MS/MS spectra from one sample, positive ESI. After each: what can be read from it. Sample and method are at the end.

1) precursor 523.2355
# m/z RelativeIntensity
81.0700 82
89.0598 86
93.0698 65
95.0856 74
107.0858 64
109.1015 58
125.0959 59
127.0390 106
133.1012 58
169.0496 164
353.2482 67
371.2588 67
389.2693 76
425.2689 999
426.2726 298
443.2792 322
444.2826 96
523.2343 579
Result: Neutral losses: SO3 to 443.2792. By mass alone: 109.1015 C8H13+, 107.0858 C8H11+, 95.0856 C7H11+, 93.0698 C7H9+, 89.0598 C4H9O2+, 81.0700 C6H9+. RT = 2.9 min

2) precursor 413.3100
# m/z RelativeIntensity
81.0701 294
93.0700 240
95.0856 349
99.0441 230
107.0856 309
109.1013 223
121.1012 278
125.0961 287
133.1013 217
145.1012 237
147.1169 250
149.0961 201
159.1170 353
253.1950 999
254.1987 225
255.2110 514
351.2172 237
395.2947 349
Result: By mass alone: 159.1170 C12H15+, 147.1169 C11H15+, 145.1012 C11H13+, 121.1012 C9H13+, 109.1013 C8H13+, 107.0856 C8H11+, 95.0856 C7H11+, 93.0700 C7H9+, 81.0701 C6H9+. RT = 2.9 min

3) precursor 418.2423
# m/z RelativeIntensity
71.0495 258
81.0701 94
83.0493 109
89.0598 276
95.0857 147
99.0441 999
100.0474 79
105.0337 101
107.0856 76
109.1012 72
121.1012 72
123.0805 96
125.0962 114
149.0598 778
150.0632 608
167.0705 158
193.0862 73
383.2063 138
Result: Likely formula C20H32O8 ([M+NH4]+, ion C20H36NO8+). This scan alone may not settle the call. (p = 0.81). RT = 2.9 min.
Peak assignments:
- 383.2063 C20H31O7+ loss of H2O + NH3
- 193.0862 C11H13O3+
- 167.0705 C9H11O3+
- 149.0598 C9H9O2+
- 125.0962 C8H13O+
- 123.0805 C8H11O+
- 121.1012 C9H13+
- 109.1012 C8H13+
- 107.0856 C8H11+
- 105.0337 C7H5O+
- 99.0441 C5H7O2+
- 95.0857 C7H11+
- 89.0598 C4H9O2+
- 83.0493 C5H7O+
- 81.0701 C6H9+
- 71.0495 C4H7O+

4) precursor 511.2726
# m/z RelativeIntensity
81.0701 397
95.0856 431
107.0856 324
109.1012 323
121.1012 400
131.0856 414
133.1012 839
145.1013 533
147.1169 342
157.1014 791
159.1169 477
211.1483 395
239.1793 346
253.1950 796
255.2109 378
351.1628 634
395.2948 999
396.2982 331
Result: Likely formula C27H42O7S ([M+H]+, ion C27H43O7S+). (p = 0.75). RT = 2.9 min.
Peak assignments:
- 351.1628 C19H27O4S+
- 255.2109 C19H27+
- 253.1950 C19H25+
- 239.1793 C18H23+
- 211.1483 C16H19+
- 159.1169 C12H15+
- 157.1014 C12H13+
- 147.1169 C11H15+
- 145.1013 C11H13+
- 131.0856 C10H11+
- 121.1012 C9H13+
- 109.1012 C8H13+
- 107.0856 C8H11+
- 95.0856 C7H11+
- 81.0701 C6H9+

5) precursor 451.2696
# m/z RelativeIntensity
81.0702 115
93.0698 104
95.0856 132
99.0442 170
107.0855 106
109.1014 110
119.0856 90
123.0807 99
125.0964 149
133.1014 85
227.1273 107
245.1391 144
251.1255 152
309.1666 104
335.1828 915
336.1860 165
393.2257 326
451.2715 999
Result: By mass alone: 119.0856 C9H11+, 109.1014 C8H13+, 107.0855 C8H11+, 95.0856 C7H11+, 93.0698 C7H9+, 81.0702 C6H9+. RT = 2.9 min

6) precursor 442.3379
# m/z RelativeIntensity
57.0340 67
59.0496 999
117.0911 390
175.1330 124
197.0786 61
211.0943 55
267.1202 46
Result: [M+NH4]+ of C21H44O8, probably PPG (7), CC(O)COC(C)COC(C)COC(C)COC(C)COC(C)COC(C)CO. Likely class: Organooxygen compounds. (p = 0.84). RT = 2.9 min.
Ranked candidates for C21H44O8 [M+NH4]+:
- PPG (7), CC(O)COC(C)COC(C)COC(C)COC(C)COC(C)COC(C)CO, p=0.84
- CC(O)COCC(C)OCC(C)OCC(C)OCC(C)OCC(C)OCC(C)O, p=0.03
- other, p=0.13
Peak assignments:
- 175.1330 C9H19O3+
- 117.0911 C6H13O2+
- 59.0496 C3H7O+
- 57.0340 C3H5O+

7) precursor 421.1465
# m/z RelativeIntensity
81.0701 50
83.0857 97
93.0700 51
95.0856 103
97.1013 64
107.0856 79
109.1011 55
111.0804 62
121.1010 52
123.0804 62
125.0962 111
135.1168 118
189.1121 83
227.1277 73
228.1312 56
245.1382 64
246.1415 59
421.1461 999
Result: Best ion formula, uncertain: C19H26NaO9+. This ion alone may not settle the call. (p = 0.50). RT = 2.9 min.
Peak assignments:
- 421.1461 C19H26NaO9+ (precursor)
- 245.1382 C12H21O5+
- 227.1277 C12H19O4+
- 189.1121 C9H17O4+
- 135.1168 C10H15+
- 125.0962 C8H13O+
- 123.0804 C8H11O+
- 121.1010 C9H13+
- 111.0804 C7H11O+
- 109.1011 C8H13+
- 107.0856 C8H11+
- 97.1013 C7H13+
- 95.0856 C7H11+
- 93.0700 C7H9+
- 83.0857 C6H11+
- 81.0701 C6H9+

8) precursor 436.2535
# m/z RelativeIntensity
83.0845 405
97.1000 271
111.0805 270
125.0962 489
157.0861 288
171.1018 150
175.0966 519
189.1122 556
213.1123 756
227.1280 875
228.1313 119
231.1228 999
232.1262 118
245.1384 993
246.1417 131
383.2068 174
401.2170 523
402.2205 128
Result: Best ion formula, uncertain: C20H38NO9+. RT = 2.9 min.
Peak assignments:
- 401.2170 C20H33O8+ loss of H2O + NH3
- 383.2068 C20H31O7+ loss of 2 H2O + NH3
- 245.1384 C12H21O5+
- 231.1228 C11H19O5+
- 227.1280 C12H19O4+
- 213.1123 C11H17O4+
- 189.1122 C9H17O4+
- 175.0966 C8H15O4+
- 171.1018 C9H15O3+
- 157.0861 C8H13O3+
- 125.0962 C8H13O+
- 111.0805 C7H11O+
- 83.0845 C6H11+

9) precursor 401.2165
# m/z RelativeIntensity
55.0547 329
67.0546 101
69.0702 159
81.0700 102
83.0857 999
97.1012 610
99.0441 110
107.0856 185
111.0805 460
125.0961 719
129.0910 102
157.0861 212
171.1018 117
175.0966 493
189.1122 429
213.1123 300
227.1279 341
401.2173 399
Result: Best ion formula, uncertain: C20H33O8+. (p = 0.70). RT = 2.9 min.
Peak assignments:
- 401.2173 C20H33O8+ (precursor)
- 227.1279 C12H19O4+
- 213.1123 C11H17O4+
- 189.1122 C9H17O4+
- 175.0966 C8H15O4+
- 171.1018 C9H15O3+
- 157.0861 C8H13O3+
- 129.0910 C7H13O2+
- 125.0961 C8H13O+
- 111.0805 C7H11O+
- 107.0856 C8H11+
- 99.0441 C5H7O2+
- 97.1012 C7H13+
- 83.0857 C6H11+
- 81.0700 C6H9+
- 69.0702 C5H9+
- 67.0546 C5H7+
- 55.0547 C4H7+

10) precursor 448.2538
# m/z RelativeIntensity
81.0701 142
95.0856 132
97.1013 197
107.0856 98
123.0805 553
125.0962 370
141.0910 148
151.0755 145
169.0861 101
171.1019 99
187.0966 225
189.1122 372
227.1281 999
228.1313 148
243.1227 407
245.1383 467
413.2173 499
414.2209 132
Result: Best ion formula, uncertain: C21H38NO9+. RT = 2.9 min.
Peak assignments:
- 413.2173 C21H33O8+ loss of H2O + NH3
- 245.1383 C12H21O5+
- 243.1227 C12H19O5+
- 227.1281 C12H19O4+
- 189.1122 C9H17O4+
- 187.0966 C9H15O4+
- 171.1019 C9H15O3+
- 169.0861 C9H13O3+
- 151.0755 C9H11O2+
- 141.0910 C8H13O2+
- 125.0962 C8H13O+
- 123.0805 C8H11O+
- 107.0856 C8H11+
- 97.1013 C7H13+
- 95.0856 C7H11+
- 81.0701 C6H9+

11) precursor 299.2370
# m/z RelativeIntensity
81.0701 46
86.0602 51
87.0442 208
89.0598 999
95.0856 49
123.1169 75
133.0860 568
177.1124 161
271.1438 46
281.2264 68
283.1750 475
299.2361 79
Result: Composition C21H31O+; not identified further. This scan alone may not settle the call. Much of the strong signal is not assigned to this ion. RT = 2.9 min

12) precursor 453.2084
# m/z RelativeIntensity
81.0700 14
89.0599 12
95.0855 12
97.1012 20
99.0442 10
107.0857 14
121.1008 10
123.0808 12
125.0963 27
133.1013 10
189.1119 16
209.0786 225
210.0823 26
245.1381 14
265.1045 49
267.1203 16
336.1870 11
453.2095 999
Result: Likely formula C21H34O9 ([M+Na]+, ion C21H34NaO9+). (p = 0.87). RT = 2.9 min.
Peak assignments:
- 453.2095 C21H34NaO9+ (precursor)
- 267.1203 C12H20NaO5+
- 265.1045 C12H18NaO5+
- 245.1381 C12H21O5+
- 209.0786 C9H14NaO4+
- 189.1119 C9H17O4+
- 125.0963 C8H13O+
- 123.0808 C8H11O+
- 121.1008 C9H13+
- 107.0857 C8H11+
- 99.0442 C5H7O2+
- 97.1012 C7H13+
- 95.0855 C7H11+
- 89.0599 C4H9O2+
- 81.0700 C6H9+

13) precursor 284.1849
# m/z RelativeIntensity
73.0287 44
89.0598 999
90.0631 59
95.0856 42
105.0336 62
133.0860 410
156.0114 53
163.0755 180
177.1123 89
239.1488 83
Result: Likely formula C15H22O4 ([M+NH4]+, ion C15H26NO4+). This scan alone may not settle the call. (p = 0.82). RT = 2.9 min.
Peak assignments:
- 105.0336 C7H5O+
- 95.0856 C7H11+
- 73.0287 C3H5O2+

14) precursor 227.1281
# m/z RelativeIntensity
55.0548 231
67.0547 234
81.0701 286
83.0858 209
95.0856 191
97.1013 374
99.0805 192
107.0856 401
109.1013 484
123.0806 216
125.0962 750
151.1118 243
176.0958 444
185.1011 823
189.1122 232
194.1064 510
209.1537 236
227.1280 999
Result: Composition C12H19O4+; not identified further. This scan alone may not settle the call. (p = 0.97). RT = 3.0 min.
Peak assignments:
- 227.1280 C12H19O4+ (precursor)
- 189.1122 C9H17O4+ loss of C3H2
- 151.1118 C10H15O+ loss of C2H4O3
- 125.0962 C8H13O+
- 123.0806 C8H11O+
- 109.1013 C8H13+
- 107.0856 C8H11+
- 99.0805 C6H11O+
- 97.1013 C7H13+
- 95.0856 C7H11+
- 83.0858 C6H11+
- 81.0701 C6H9+
- 67.0547 C5H7+
- 55.0548 C4H7+

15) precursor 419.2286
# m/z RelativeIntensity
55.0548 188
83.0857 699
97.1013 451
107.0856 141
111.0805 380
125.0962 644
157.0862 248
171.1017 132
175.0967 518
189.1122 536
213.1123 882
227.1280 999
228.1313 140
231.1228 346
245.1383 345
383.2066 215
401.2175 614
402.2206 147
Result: Best ion formula, uncertain: C20H35O9+. RT = 3.0 min.
Peak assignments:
- 401.2175 C20H33O8+ loss of H2O
- 383.2066 C20H31O7+ loss of 2 H2O
- 245.1383 C12H21O5+
- 231.1228 C11H19O5+
- 227.1280 C12H19O4+
- 213.1123 C11H17O4+
- 189.1122 C9H17O4+
- 175.0967 C8H15O4+
- 171.1017 C9H15O3+
- 157.0862 C8H13O3+
- 125.0962 C8H13O+
- 111.0805 C7H11O+
- 107.0856 C8H11+
- 97.1013 C7H13+
- 83.0857 C6H11+
- 55.0548 C4H7+

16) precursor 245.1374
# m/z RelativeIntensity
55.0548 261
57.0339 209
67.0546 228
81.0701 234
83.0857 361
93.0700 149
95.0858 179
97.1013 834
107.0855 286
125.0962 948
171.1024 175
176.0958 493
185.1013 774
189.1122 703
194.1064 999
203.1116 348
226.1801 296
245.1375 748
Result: Best ion formula, uncertain: C12H21O5+. (p = 0.89). RT = 3.0 min.
Peak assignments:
- 245.1375 C12H21O5+ (precursor)
- 189.1122 C9H17O4+ loss of C3H4O
- 171.1024 C9H15O3+ loss of C3H6O2
- 125.0962 C8H13O+
- 107.0855 C8H11+
- 97.1013 C7H13+
- 95.0858 C7H11+
- 93.0700 C7H9+
- 83.0857 C6H11+
- 81.0701 C6H9+
- 67.0546 C5H7+
- 57.0339 C3H5O+
- 55.0548 C4H7+

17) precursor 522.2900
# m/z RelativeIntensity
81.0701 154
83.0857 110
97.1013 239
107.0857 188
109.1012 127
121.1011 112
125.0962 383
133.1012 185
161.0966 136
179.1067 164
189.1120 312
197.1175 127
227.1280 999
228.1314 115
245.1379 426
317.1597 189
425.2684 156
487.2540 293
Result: Best ion formula, uncertain: C24H44NO11+. RT = 3.0 min.
Peak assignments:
- 487.2540 C24H39O10+ loss of H2O + NH3
- 317.1597 C15H25O7+
- 245.1379 C12H21O5+
- 227.1280 C12H19O4+
- 197.1175 C11H17O3+
- 189.1120 C9H17O4+
- 179.1067 C11H15O2+
- 161.0966 C11H13O+
- 125.0962 C8H13O+
- 121.1011 C9H13+
- 109.1012 C8H13+
- 107.0857 C8H11+
- 97.1013 C7H13+
- 83.0857 C6H11+
- 81.0701 C6H9+

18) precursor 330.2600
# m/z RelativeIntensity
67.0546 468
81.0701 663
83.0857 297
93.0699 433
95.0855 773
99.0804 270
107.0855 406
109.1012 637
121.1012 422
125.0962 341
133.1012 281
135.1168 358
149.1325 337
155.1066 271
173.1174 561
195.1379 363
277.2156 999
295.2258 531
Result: By mass alone: 121.1012 C9H13+, 109.1012 C8H13+, 107.0855 C8H11+, 95.0855 C7H11+, 93.0699 C7H9+, 83.0857 C6H11+, 81.0701 C6H9+, 67.0546 C5H7+. RT = 3.0 min

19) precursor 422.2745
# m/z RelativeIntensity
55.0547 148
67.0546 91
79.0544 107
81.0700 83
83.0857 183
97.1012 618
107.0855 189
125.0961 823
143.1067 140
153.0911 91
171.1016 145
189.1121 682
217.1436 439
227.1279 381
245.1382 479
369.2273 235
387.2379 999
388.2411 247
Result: Best ion formula, uncertain: C20H40NO8+. RT = 3.0 min.
Peak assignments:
- 387.2379 C20H35O7+ loss of H2O + NH3
- 369.2273 C20H33O6+ loss of 2 H2O + NH3
- 245.1382 C12H21O5+
- 227.1279 C12H19O4+
- 217.1436 C11H21O4+
- 189.1121 C9H17O4+
- 171.1016 C9H15O3+
- 153.0911 C9H13O2+
- 143.1067 C8H15O2+
- 125.0961 C8H13O+
- 107.0855 C8H11+
- 97.1012 C7H13+
- 83.0857 C6H11+
- 81.0700 C6H9+
- 79.0544 C6H7+
- 67.0546 C5H7+
- 55.0547 C4H7+

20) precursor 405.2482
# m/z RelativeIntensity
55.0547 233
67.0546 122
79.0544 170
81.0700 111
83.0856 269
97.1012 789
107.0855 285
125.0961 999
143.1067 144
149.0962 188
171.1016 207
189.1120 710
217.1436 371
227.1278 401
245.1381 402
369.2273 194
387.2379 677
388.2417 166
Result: Best ion formula, uncertain: C20H37O8+. RT = 3.0 min.
Peak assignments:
- 387.2379 C20H35O7+ loss of H2O
- 369.2273 C20H33O6+ loss of 2 H2O
- 245.1381 C12H21O5+
- 227.1278 C12H19O4+
- 217.1436 C11H21O4+
- 189.1120 C9H17O4+
- 171.1016 C9H15O3+
- 149.0962 C10H13O+
- 143.1067 C8H15O2+
- 125.0961 C8H13O+
- 107.0855 C8H11+
- 97.1012 C7H13+
- 83.0856 C6H11+
- 81.0700 C6H9+
- 79.0544 C6H7+
- 67.0546 C5H7+
- 55.0547 C4H7+

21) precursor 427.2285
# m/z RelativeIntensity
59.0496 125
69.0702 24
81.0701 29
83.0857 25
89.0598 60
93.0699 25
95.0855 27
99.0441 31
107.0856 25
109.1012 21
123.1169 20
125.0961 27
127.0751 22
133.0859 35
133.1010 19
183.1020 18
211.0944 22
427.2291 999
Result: Likely formula C20H36O8 ([M+Na]+, ion C20H36NaO8+). (p = 0.84). RT = 3.0 min.
Peak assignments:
- 427.2291 C20H36NaO8+ (precursor)
- 211.0944 C9H16NaO4+
- 183.1020 C10H15O3+
- 127.0751 C7H11O2+
- 125.0961 C8H13O+
- 123.1169 C9H15+
- 109.1012 C8H13+
- 107.0856 C8H11+
- 99.0441 C5H7O2+
- 95.0855 C7H11+
- 93.0699 C7H9+
- 89.0598 C4H9O2+
- 83.0857 C6H11+
- 81.0701 C6H9+
- 69.0702 C5H9+
- 59.0496 C3H7O+

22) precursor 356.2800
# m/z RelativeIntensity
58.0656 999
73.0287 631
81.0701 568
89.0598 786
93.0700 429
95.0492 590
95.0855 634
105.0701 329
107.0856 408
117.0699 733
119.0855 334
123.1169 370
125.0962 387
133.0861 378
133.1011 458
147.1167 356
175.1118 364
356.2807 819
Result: Likely formula C20H37NO4 ([M+H]+, ion C20H38NO4+). (p = 0.83). RT = 3.0 min.
Peak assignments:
- 356.2807 C20H38NO4+ (precursor)
- 175.1118 C12H15O+
- 147.1167 C11H15+
- 125.0962 C8H13O+
- 123.1169 C9H15+
- 119.0855 C9H11+
- 117.0699 C9H9+
- 107.0856 C8H11+
- 105.0701 C8H9+
- 95.0855 C7H11+
- 95.0492 C6H7O+
- 93.0700 C7H9+
- 81.0701 C6H9+
- 73.0287 C3H5O2+
- 58.0656 C3H8N+

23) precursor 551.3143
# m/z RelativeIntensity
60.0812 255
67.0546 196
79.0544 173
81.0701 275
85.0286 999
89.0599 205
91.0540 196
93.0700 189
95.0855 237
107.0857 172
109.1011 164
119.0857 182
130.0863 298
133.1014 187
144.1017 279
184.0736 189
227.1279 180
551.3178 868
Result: By mass alone: 119.0857 C9H11+, 109.1011 C8H13+, 107.0857 C8H11+, 95.0855 C7H11+, 93.0700 C7H9+, 91.0540 C7H7+, 89.0599 C4H9O2+, 85.0286 C4H5O2+, 81.0701 C6H9+, 79.0544 C6H7+, 67.0546 C5H7+, 60.0812 C3H10N+. RT = 3.0 min

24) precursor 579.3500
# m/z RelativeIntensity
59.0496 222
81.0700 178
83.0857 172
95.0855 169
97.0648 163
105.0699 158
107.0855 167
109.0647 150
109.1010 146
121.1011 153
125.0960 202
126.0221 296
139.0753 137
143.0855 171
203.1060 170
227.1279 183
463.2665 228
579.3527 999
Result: By mass alone: 143.0855 C11H11+, 121.1011 C9H13+, 109.1010 C8H13+, 107.0855 C8H11+, 105.0699 C8H9+, 95.0855 C7H11+, 83.0857 C6H11+, 81.0700 C6H9+, 59.0496 C3H7O+. RT = 3.0 min

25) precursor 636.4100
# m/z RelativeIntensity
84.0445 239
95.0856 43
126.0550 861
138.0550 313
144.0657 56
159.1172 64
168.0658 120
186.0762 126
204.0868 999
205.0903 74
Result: By mass alone: 159.1172 C12H15+, 144.0657 C6H10NO3+, 84.0445 C4H6NO+. Candidate ion formulas, none certain: C35H58NO9+ 0.39. RT = 3.0 min

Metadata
Organism: Homo sapiens
Acquired on: Q Exactive
Study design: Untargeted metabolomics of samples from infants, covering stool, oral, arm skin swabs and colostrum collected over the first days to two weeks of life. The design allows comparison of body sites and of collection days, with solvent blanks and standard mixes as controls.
Extract: ethanol-water (9:1)
Time: day 6
Method: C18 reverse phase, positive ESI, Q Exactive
Material: feces
Tags: SEED, untargeted metabolomics, fecal
